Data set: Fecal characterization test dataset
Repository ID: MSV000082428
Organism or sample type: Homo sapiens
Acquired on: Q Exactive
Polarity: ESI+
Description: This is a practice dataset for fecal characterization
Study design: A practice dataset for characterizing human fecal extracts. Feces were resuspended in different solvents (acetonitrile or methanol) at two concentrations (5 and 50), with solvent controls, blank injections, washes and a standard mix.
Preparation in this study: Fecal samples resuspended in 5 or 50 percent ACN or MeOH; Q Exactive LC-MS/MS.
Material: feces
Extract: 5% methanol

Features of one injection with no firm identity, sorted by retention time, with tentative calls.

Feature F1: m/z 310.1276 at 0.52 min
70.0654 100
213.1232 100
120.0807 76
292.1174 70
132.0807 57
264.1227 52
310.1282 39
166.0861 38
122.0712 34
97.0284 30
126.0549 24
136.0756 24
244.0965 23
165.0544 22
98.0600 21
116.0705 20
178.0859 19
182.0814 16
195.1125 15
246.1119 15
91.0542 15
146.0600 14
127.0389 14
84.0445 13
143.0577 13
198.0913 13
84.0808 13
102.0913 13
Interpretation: Ion formula probably C15H20NO6+. This scan alone may not settle the call. (p = 0.76).
Peaks: m/z 70.0654 C4H8N+; m/z 84.0445 C4H6NO+; m/z 84.0808 C5H10N+; m/z 91.0542 C7H7+; m/z 97.0284 C5H5O2+; m/z 98.0600 C5H8NO+; m/z 102.0913 C5H12NO+; m/z 116.0705 C5H10NO2+ (loss of C10H10O4); m/z 120.0807 C8H10N+ (loss of C7H10O6); m/z 126.0549 C6H8NO2+ (loss of C9H12O4); m/z 127.0389 C6H7O3+ (loss of C9H13NO3); m/z 132.0807 C9H10N+ (loss of C6H10O6); m/z 136.0756 C8H10NO+ (loss of C7H10O5); m/z 146.0600 C9H8NO+ (loss of C6H12O5); m/z 165.0544 C9H9O3+ (loss of C6H11NO3); m/z 166.0861 C9H12NO2+ (loss of C6H8O4); m/z 178.0859 C10H12NO2+ (loss of C5H8O4); m/z 182.0814 C9H12NO3+ (loss of C6H8O3); m/z 198.0913 C13H12NO+ (loss of C2H8O5); m/z 244.0965 C14H14NO3+ (loss of CH6O3); m/z 246.1119 C14H16NO3+ (loss of CH2O2 + H2O); m/z 264.1227 C14H18NO4+ (loss of CH2O2); m/z 292.1174 C15H18NO5+ (loss of H2O); m/z 310.1282 C15H20NO6+ precursor

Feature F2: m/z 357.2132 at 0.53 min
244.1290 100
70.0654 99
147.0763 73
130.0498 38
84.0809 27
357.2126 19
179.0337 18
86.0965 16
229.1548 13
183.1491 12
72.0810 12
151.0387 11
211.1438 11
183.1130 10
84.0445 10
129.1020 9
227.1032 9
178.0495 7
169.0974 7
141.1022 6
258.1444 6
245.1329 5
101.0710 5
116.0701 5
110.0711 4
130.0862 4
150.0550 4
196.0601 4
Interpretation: Tentatively Ile-Pro-Gln, CCC(C)C(N)C(=O)N1CCCC1C(=O)NC(CCC(N)=O)C(=O)O or a related isomer (C16H28N4O5, [M+H]+). (p = 0.52).
Peaks: m/z 70.0654 C4H8N+; m/z 72.0810 C4H10N+; m/z 84.0445 C4H6NO+; m/z 84.0809 C5H10N+; m/z 86.0965 C5H12N+; m/z 101.0710 C4H9N2O+; m/z 110.0711 C5H8N3+; m/z 116.0701 C5H10NO2+; m/z 129.1020 C6H13N2O+; m/z 130.0498 C5H8NO3+; m/z 130.0862 C6H12NO2+; m/z 141.1022 C7H13N2O+; m/z 147.0763 C5H11N2O3+; m/z 150.0550 C8H8NO2+; m/z 151.0387 C8H7O3+; m/z 169.0974 C8H13N2O2+ (loss of C8H16N2O3); m/z 178.0495 C9H8NO3+ (loss of C7H21N3O2); m/z 179.0337 C9H7O4+ (loss of C7H22N4O); m/z 183.1130 C9H15N2O2+ (loss of C7H14N2O3); m/z 183.1491 C10H19N2O+ (loss of C6H10N2O4); m/z 196.0601 C9H10NO4+ (loss of C7H19N3O); m/z 211.1438 C11H19N2O2+ (loss of C5H10N2O3); m/z 227.1032 C10H15N2O4+ (loss of C6H14N2O); m/z 229.1548 C11H21N2O3+ (loss of C5H8N2O2); m/z 244.1290 C10H18N3O4+ (loss of C6H11NO); m/z 258.1444 C11H20N3O4+ (loss of C5H9NO); m/z 357.2126 C16H29N4O5+ precursor
Ranked candidates for C16H28N4O5 [M+H]+: 0.24 Leu-Pro-Gln, CC(C)CC(N)C(=O)N1CCCC1C(=O)NC(CCC(N)=O)C(=O)O; 0.15 Ile-Pro-Gln, CCC(C)C(N)C(=O)N1CCCC1C(=O)NC(CCC(N)=O)C(=O)O; 0.61 other

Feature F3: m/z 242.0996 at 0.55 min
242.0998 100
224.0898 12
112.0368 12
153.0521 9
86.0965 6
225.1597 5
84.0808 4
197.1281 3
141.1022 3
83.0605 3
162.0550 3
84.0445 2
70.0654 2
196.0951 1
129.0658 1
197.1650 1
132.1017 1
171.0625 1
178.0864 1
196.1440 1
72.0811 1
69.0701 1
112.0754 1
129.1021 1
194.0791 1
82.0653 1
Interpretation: [M+Na]+ of C9H17NO5; best candidate, uncertain: pantothenic acid, CC(C)(CO)C(O)C(=O)NCCC(=O)O. This scan alone may not settle the call. (p = 0.69).
Peaks: m/z 69.0701 C5H9+ (loss of C4H8NNaO5); m/z 70.0654 C4H8N+ (loss of C5H9NaO5); m/z 72.0811 C4H10N+ (loss of C5H7NaO5); m/z 82.0653 C5H8N+ (loss of C4H9NaO5); m/z 84.0445 C4H6NO+ (loss of C5H11NaO4); m/z 84.0808 C5H10N+ (loss of C4H7NaO5); m/z 86.0965 C5H12N+ (loss of C4H5NaO5); m/z 112.0368 C3H7NNaO2+ (loss of C6H10O3); m/z 112.0754 C6H10NO+ (loss of C3H7NaO4); m/z 132.1017 C6H14NO2+ (loss of C3H3NaO3); m/z 153.0521 C6H10NaO3+ (loss of C3H7NO2); m/z 171.0625 C6H12NaO4+ (loss of C3H5NO); m/z 194.0791 C8H13NNaO3+ (loss of CH4O2); m/z 196.0951 C8H15NNaO3+ (loss of CH2O2); m/z 224.0898 C9H15NNaO4+ (loss of H2O); m/z 242.0998 C9H17NNaO5+ precursor
Ranked candidates for C9H17NO5 [M+Na]+: 0.69 pantothenic acid, CC(C)(CO)C(O)C(=O)NCCC(=O)O; 0.06 3-[(2,4-dihydroxy-4-methylpentanoyl)amino]propanoic acid, CC(C)(O)CC(O)C(=O)NCCC(=O)O; 0.05 CC(C)(CO)C(O)C(=O)OCCC(N)=O; 0.20 other

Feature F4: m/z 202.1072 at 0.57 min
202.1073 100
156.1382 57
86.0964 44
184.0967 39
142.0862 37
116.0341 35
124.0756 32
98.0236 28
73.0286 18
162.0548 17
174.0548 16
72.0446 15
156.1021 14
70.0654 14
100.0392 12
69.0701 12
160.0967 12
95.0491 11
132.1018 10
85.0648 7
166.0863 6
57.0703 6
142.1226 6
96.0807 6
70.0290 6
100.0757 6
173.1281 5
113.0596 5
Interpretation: Likely pantothenic acid, CC(C)(CO)C(O)C(=O)NCCC(=O)O (C9H17NO5, [M+H-H2O]+). (p = 0.83).
Peaks: m/z 57.0703 C4H9+ (loss of C5H7NO4); m/z 69.0701 C5H9+ (loss of C4H7NO4); m/z 70.0290 C3H4NO+ (loss of C6H12O3); m/z 70.0654 C4H8N+ (loss of C5H8O4); m/z 72.0446 C3H6NO+ (loss of C6H10O3); m/z 73.0286 C3H5O2+ (loss of C6H11NO2); m/z 85.0648 C5H9O+ (loss of C4H7NO3); m/z 86.0964 C5H12N+ (loss of C4H4O4); m/z 95.0491 C6H7O+ (loss of C3H9NO3); m/z 96.0807 C6H10N+ (loss of C3H6O4); m/z 98.0236 C4H4NO2+ (loss of C5H12O2); m/z 100.0392 C4H6NO2+ (loss of C5H10O2); m/z 100.0757 C5H10NO+ (loss of C4H6O3); m/z 113.0596 C6H9O2+ (loss of C3H7NO2); m/z 116.0341 C4H6NO3+ from *C(=O)NCCC(=O)O; m/z 124.0756 C7H10NO+ (loss of C2H6O3); m/z 132.1018 C6H14NO2+ (loss of C3H2O2); m/z 142.0862 C7H12NO2+ (loss of C2H4O2); m/z 156.1021 C8H14NO2+ (loss of CH2O2); m/z 160.0967 C7H14NO3+ (loss of C2H2O); m/z 166.0863 C9H12NO2+ (loss of 2 H2O); m/z 184.0967 C9H14NO3+ (loss of H2O); m/z 202.1073 C9H16NO4+ precursor
Ranked candidates for C9H17NO5 [M+H-H2O]+: 0.83 pantothenic acid, CC(C)(CO)C(O)C(=O)NCCC(=O)O; 0.17 other

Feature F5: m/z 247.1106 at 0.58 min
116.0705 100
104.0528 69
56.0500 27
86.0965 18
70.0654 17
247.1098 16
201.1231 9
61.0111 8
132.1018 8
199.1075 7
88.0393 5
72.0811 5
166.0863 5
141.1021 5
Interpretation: [M+H]+ of C10H18N2O3S; probably Methionylproline, CSCCC(N)C(=O)N1CCCC1C(=O)O or a near isomer. (p = 0.75).
Peaks: m/z 56.0500 C3H6N+ (loss of C7H13NO3S); m/z 61.0111 C2H5S+ (loss of C8H14N2O3); m/z 70.0654 C4H8N+ (loss of C6H11NO3S); m/z 72.0811 C4H10N+ (loss of C6H9NO3S); m/z 86.0965 C5H12N+ (loss of C5H7NO3S); m/z 88.0393 C3H6NO2+ (loss of C7H13NOS); m/z 104.0528 C4H10NS+ (loss of C6H9NO3); m/z 116.0705 C5H10NO2+ (loss of C5H9NOS); m/z 132.1018 C6H14NO2+ (loss of C4H5NOS); m/z 141.1021 C7H13N2O+ (loss of C3H6O2S); m/z 166.0863 C9H12NO2+ (loss of CH7NOS); m/z 199.1075 C9H15N2O3+ (loss of CH4S); m/z 201.1231 C9H17N2O3+ (loss of CH2S); m/z 247.1098 C10H19N2O3S+ precursor
Ranked candidates for C10H18N2O3S [M+H]+: 0.75 Methionylproline, CSCCC(N)C(=O)N1CCCC1C(=O)O; 0.25 other

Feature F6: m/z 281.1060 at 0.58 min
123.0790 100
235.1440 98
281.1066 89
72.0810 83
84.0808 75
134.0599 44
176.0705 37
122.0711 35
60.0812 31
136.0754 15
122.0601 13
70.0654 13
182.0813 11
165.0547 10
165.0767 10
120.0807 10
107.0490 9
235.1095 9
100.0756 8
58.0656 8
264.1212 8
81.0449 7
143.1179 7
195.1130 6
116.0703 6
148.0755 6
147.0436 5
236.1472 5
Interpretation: Ion formula probably C12H17N4O2S+. (p = 0.51).
Peaks: m/z 58.0656 C3H8N+; m/z 60.0812 C3H10N+; m/z 70.0654 C4H8N+; m/z 72.0810 C4H10N+; m/z 81.0449 C4H5N2+; m/z 84.0808 C5H10N+ (loss of C7H7N3O2S); m/z 100.0756 C5H10NO+ (loss of C7H7N3OS); m/z 107.0490 C7H7O+ (loss of C5H10N4OS); m/z 116.0703 C5H10NO2+ (loss of C7H7N3S); m/z 120.0807 C8H10N+ (loss of C4H7N3O2S); m/z 122.0601 C7H8NO+ (loss of C5H9N3OS); m/z 122.0711 C6H8N3+ (loss of C6H9NO2S); m/z 123.0790 C6H9N3+•; m/z 134.0599 C8H8NO+ (loss of C4H9N3OS); m/z 136.0754 C8H10NO+ (loss of C4H7N3OS); m/z 147.0436 C9H7O2+ (loss of C3H10N4S); m/z 148.0755 C9H10NO+ (loss of C3H7N3OS); m/z 165.0767 C7H9N4O+ (loss of C5H8OS); m/z 176.0705 C10H10NO2+ (loss of C2H7N3S); m/z 195.1130 C10H15N2O2+ (loss of C2H2N2S); m/z 281.1066 C12H17N4O2S+ precursor
Ranked candidates: 0.22 Cc1ncc(Cn2c(C)c(CCO)sc2=O)c(N)n1 as [M+H]+; 0.06 Cc1ncc(C[n+]2csc(C(O)CO)c2C)c(N)n1 as [M]+; 0.72 other

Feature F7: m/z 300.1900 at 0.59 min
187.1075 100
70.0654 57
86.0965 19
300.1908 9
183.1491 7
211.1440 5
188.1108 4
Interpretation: Ion C14H26N3O4+, likely [M+H]+ of C14H25N3O4; structure open. Likely class: Carboxylic acids and derivatives. (p = 1.00).
Peaks: m/z 70.0654 C4H8N+; m/z 86.0965 C5H12N+; m/z 183.1491 C10H19N2O+ (loss of C4H7NO3); m/z 187.1075 C8H15N2O3+ (loss of C6H11NO); m/z 211.1440 C11H19N2O2+ (loss of C3H7NO2); m/z 300.1908 C14H26N3O4+ precursor
Ranked candidates for C14H25N3O4 [M+H]+: 0.16 Ile-Pro-Ala, CCC(C)C(N)C(=O)N1CCCC1C(=O)NC(C)C(=O)O; 0.11 Leu-Pro-Ala, CC(C)CC(N)C(=O)N1CCCC1C(=O)NC(C)C(=O)O; 0.73 other

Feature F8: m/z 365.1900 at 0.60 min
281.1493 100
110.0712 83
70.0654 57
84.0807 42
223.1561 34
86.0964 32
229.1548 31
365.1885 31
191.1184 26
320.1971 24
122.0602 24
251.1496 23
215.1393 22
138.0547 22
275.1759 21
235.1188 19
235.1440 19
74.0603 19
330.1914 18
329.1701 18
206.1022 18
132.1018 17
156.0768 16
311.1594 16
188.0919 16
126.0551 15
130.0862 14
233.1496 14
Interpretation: Ion formula probably C15H29N2O8+. This scan alone may not settle the call. (p = 0.59).
Peaks: m/z 70.0654 C4H8N+; m/z 74.0603 C3H8NO+; m/z 84.0807 C5H10N+; m/z 86.0964 C5H12N+; m/z 122.0602 C7H8NO+; m/z 126.0551 C6H8NO2+; m/z 130.0862 C6H12NO2+; m/z 132.1018 C6H14NO2+; m/z 138.0547 C7H8NO2+; m/z 188.0919 C8H14NO4+ (loss of C7H15NO4); m/z 191.1184 C11H15N2O+ (loss of C4H14O7); m/z 206.1022 C8H16NO5+ (loss of C7H13NO3); m/z 215.1393 C10H19N2O3+ (loss of C5H10O5); m/z 223.1561 C13H21NO2+•; m/z 229.1548 C11H21N2O3+ (loss of C4H8O5); m/z 233.1496 C10H21N2O4+ (loss of C5H8O4); m/z 235.1440 C13H19N2O2+ (loss of C2H10O6); m/z 251.1496 C11H23O6+ (loss of C4H6N2O2); m/z 281.1493 C14H21N2O4+ (loss of CH8O4); m/z 311.1594 C15H23N2O5+ (loss of 3 H2O); m/z 329.1701 C15H25N2O6+ (loss of 2 H2O); m/z 365.1885 C15H29N2O8+ precursor

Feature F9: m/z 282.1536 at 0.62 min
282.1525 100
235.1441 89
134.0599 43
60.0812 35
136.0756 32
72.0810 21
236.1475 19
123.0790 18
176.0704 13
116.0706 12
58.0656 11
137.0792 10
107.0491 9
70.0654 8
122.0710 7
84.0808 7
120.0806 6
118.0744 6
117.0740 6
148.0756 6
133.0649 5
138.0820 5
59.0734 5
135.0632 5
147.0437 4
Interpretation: Fragments with one fitting formula: 136.0756 C8H10NO+, 120.0806 C8H10N+, 116.0706 C5H10NO2+, 107.0491 C7H7O+, 84.0808 C5H10N+, 72.0810 C4H10N+, 70.0654 C4H8N+, 60.0812 C3H10N+, 58.0656 C3H8N+.

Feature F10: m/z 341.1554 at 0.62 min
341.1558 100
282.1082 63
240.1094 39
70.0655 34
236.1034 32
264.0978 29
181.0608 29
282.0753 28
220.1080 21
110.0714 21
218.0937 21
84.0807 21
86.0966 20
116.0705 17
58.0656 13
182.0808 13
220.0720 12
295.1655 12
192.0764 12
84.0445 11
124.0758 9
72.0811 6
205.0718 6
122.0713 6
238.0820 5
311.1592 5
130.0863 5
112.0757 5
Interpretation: Tentative formulas, best first: C13H21N6O5+ 0.17. Fragments with one fitting formula: 130.0863 C6H12NO2+, 124.0758 C7H10NO+, 122.0713 C6H8N3+, 116.0705 C5H10NO2+, 112.0757 C6H10NO+, 110.0714 C5H8N3+, 86.0966 C5H12N+, 84.0807 C5H10N+, 84.0445 C4H6NO+, 72.0811 C4H10N+, 70.0655 C4H8N+, 58.0656 C3H8N+.

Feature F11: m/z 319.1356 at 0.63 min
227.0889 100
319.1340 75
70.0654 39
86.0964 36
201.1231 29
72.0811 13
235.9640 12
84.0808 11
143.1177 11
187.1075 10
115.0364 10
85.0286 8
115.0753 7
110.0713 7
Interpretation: Fragments with one fitting formula: 143.1177 C7H15N2O+, 115.0753 C6H11O2+, 110.0713 C5H8N3+, 86.0964 C5H12N+, 85.0286 C4H5O2+, 84.0808 C5H10N+, 72.0811 C4H10N+, 70.0654 C4H8N+.

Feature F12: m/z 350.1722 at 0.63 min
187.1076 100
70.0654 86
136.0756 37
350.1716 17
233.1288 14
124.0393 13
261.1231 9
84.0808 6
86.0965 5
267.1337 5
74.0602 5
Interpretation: Tentatively Tyr-Pro-Ala, CC(NC(=O)C1CCCN1C(=O)C(N)Cc1ccc(O)cc1)C(=O)O or a related isomer (C17H23N3O5, [M+H]+). (p = 0.63).
Peaks: m/z 70.0654 C4H8N+; m/z 74.0602 C3H8NO+; m/z 84.0808 C5H10N+; m/z 86.0965 C5H12N+; m/z 124.0393 C6H6NO2+; m/z 136.0756 C8H10NO+; m/z 187.1076 C8H15N2O3+ (loss of C9H9NO2); m/z 233.1288 C13H17N2O2+ (loss of C4H7NO3); m/z 261.1231 C14H17N2O3+ (loss of C3H7NO2); m/z 267.1337 C13H19N2O4+ (loss of C4H5NO); m/z 350.1716 C17H24N3O5+ precursor
Ranked candidates for C17H23N3O5 [M+H]+: 0.63 Tyr-Pro-Ala, CC(NC(=O)C1CCCN1C(=O)C(N)Cc1ccc(O)cc1)C(=O)O; 0.37 other

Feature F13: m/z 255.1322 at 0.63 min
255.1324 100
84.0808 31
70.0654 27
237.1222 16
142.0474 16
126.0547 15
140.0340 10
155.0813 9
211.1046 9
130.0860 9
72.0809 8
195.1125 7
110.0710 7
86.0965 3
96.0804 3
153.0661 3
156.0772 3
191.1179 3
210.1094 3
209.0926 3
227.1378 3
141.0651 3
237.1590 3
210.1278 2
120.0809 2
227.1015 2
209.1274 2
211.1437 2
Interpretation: Ion formula probably C12H19N2O4+. This spectrum alone may not be enough to confirm it. (p = 0.68).
Peaks: m/z 70.0654 C4H8N+ (loss of C8H11NO4); m/z 72.0809 C4H10N+ (loss of C8H9NO4); m/z 84.0808 C5H10N+ (loss of C7H9NO4); m/z 86.0965 C5H12N+ (loss of C7H7NO4); m/z 96.0804 C6H10N+ (loss of C6H9NO4); m/z 120.0809 C8H10N+ (loss of C4H9NO4); m/z 126.0547 C6H8NO2+ (loss of C6H11NO2); m/z 130.0860 C6H12NO2+ (loss of C6H7NO2); m/z 140.0340 C6H6NO3+ (loss of C6H13NO); m/z 141.0651 C6H9N2O2+ (loss of C6H10O2); m/z 153.0661 C7H9N2O2+ (loss of C5H10O2); m/z 155.0813 C7H11N2O2+ (loss of C5H8O2); m/z 191.1179 C11H15N2O+ (loss of CH2O2 + H2O); m/z 195.1125 C10H15N2O2+ (loss of C2H4O2); m/z 209.0926 C10H13N2O3+ (loss of C2H6O); m/z 209.1274 C11H17N2O2+ (loss of CH2O2); m/z 211.1437 C11H19N2O2+ (loss of CO2); m/z 255.1324 C12H19N2O4+ precursor
Ranked candidates for C12H18N2O4 [M+H]+: 0.16 Pyridosine, Cc1cc(=O)c(O)cn1CCCCC(N)C(=O)O; 0.05 Furosine, NC(CCCCNCC(=O)c1ccco1)C(=O)O; 0.03 Cc1c(O)c(=O)ccn1CCCCC(N)C(=O)O; 0.76 other

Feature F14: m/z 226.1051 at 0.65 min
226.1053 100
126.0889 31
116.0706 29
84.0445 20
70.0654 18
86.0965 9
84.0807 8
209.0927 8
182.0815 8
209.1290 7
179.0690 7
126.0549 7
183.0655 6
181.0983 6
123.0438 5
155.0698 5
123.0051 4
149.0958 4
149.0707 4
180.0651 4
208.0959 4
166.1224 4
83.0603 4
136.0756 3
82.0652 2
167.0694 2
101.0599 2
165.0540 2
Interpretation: Ion formula probably C9H17NNaO4+. (p = 0.54).
Peaks: m/z 70.0654 C4H8N+ (loss of C5H9NaO4); m/z 82.0652 C5H8N+ (loss of C4H9NaO4); m/z 84.0445 C4H6NO+ (loss of C5H11NaO3); m/z 84.0807 C5H10N+ (loss of C4H7NaO4); m/z 86.0965 C5H12N+ (loss of C4H5NaO4); m/z 101.0599 C5H9O2+ (loss of C4H8NNaO2); m/z 116.0706 C5H10NO2+ (loss of C4H7NaO2); m/z 123.0051 C4H4NaO3+ (loss of C5H13NO); m/z 123.0438 C7H7O2+ (loss of C2H10NNaO2); m/z 126.0549 C6H8NO2+ (loss of C3H9NaO2); m/z 126.0889 C5H13NNaO+ (loss of C4H4O3); m/z 136.0756 C8H10NO+ (loss of CH7NaO3); m/z 155.0698 C8H11O3+ (loss of CH6NNaO); m/z 167.0694 C9H11O3+ (loss of H6NNaO); m/z 226.1053 C9H17NNaO4+ precursor
Ranked candidates for C9H17NO4 [M+Na]+: 0.20 4-(5-hydroxypentylamino)-4-oxobutanoic acid, O=C(O)CCC(=O)NCCCCCO; 0.80 other

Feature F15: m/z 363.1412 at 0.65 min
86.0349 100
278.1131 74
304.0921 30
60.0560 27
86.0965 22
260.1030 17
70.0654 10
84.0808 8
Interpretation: Fragments with one fitting formula: 86.0965 C5H12N+, 84.0808 C5H10N+, 70.0654 C4H8N+.

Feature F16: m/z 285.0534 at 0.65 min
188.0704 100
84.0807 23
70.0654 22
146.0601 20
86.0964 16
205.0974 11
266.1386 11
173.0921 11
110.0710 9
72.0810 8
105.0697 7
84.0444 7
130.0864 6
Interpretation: Likely 3-(1H-indol-3-yl)-2-(sulfoamino)propanoic acid, O=C(O)C(Cc1c[nH]c2ccccc12)NS(=O)(=O)O (C11H12N2O5S, [M+H]+). (p = 0.71).
Peaks: m/z 70.0654 C4H8N+; m/z 84.0444 C4H6NO+; m/z 84.0807 C5H10N+; m/z 105.0697 C8H9+ (loss of C3H4N2O5S); m/z 146.0601 C9H8NO+ (loss of C2H5NO4S); m/z 188.0704 C11H10NO2+ from *C(Cc1c[nH]c2ccccc12)C(=O)O; m/z 205.0974 C11H13N2O2+ from *NC(Cc1c[nH]c2ccccc12)C(=O)O
Ranked candidates for C11H12N2O5S [M+H]+: 0.71 3-(1H-indol-3-yl)-2-(sulfoamino)propanoic acid, O=C(O)C(Cc1c[nH]c2ccccc12)NS(=O)(=O)O; 0.29 other

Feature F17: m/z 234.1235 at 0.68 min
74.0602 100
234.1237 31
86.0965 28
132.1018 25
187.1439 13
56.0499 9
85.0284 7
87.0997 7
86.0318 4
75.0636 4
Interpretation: Ion formula probably C12H16N3O2+. This spectrum alone may not be enough to confirm it. (p = 0.71).
Peaks: m/z 56.0499 C3H6N+ (loss of C9H10N2O2); m/z 74.0602 C3H8NO+ (loss of C9H8N2O); m/z 85.0284 C4H5O2+ (loss of C8H11N3); m/z 86.0965 C5H12N+ (loss of C7H4N2O2); m/z 234.1237 C12H16N3O2+ precursor

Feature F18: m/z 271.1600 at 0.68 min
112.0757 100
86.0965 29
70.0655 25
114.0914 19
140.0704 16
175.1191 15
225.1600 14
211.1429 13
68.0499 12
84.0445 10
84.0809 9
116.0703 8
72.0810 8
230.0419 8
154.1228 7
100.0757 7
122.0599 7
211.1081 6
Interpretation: Fragments with one fitting formula: 154.1228 C9H16NO+, 122.0599 C7H8NO+, 114.0914 C6H12NO+, 112.0757 C6H10NO+, 100.0757 C5H10NO+, 86.0965 C5H12N+, 84.0809 C5H10N+, 84.0445 C4H6NO+, 72.0810 C4H10N+, 70.0655 C4H8N+, 68.0499 C4H6N+.

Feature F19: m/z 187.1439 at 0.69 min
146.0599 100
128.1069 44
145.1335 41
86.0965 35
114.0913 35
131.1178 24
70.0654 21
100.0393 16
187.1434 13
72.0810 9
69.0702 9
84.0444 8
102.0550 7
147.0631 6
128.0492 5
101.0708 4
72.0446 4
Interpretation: Ion C9H19N2O2+, likely [M+H]+ of C9H18N2O2; structure open. (p = 0.92).
Peaks: m/z 69.0702 C5H9+ (loss of C4H10N2O2); m/z 70.0654 C4H8N+ (loss of C5H11NO2); m/z 72.0446 C3H6NO+ (loss of C6H13NO); m/z 72.0810 C4H10N+ (loss of C5H9NO2); m/z 84.0444 C4H6NO+ (loss of C5H13NO); m/z 86.0965 C5H12N+ (loss of C4H7NO2); m/z 100.0393 C4H6NO2+ (loss of C5H13N); m/z 101.0708 C4H9N2O+ (loss of C5H10O); m/z 102.0550 C4H8NO2+ (loss of C5H11N); m/z 114.0913 C6H12NO+ (loss of C3H7NO); m/z 128.1069 C7H14NO+ (loss of C2H5NO); m/z 131.1178 C6H15N2O+ (loss of C3H4O); m/z 145.1335 C7H17N2O+ (loss of C2H2O); m/z 187.1434 C9H19N2O2+ precursor
Ranked candidates for C9H18N2O2 [M+H]+: 0.14 N-(5-acetamidopentyl)acetamide, CC(=O)NCCCCCNC(C)=O; 0.05 N-(4-acetamidobutyl)propanamide, CCC(=O)NCCCCNC(C)=O (in silico); 0.81 other
